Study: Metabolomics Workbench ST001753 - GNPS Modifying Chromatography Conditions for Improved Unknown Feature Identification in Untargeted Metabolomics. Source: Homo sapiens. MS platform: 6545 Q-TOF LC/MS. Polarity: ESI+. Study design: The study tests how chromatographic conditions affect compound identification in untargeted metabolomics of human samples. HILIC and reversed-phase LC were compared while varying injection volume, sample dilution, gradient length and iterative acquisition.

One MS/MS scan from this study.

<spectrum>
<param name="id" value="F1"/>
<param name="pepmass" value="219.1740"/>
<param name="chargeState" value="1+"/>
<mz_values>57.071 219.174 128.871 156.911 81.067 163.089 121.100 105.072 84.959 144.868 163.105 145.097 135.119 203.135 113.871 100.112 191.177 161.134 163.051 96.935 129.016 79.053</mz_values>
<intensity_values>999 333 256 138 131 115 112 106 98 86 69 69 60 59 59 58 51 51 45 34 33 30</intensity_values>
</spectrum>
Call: C15H23O+; most likely C15H22O as [M+H]+. No structure assigned. Estimated probability 0.79.
Peaks:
  57.071 C4H9+
  219.174 C15H23O+ precursor
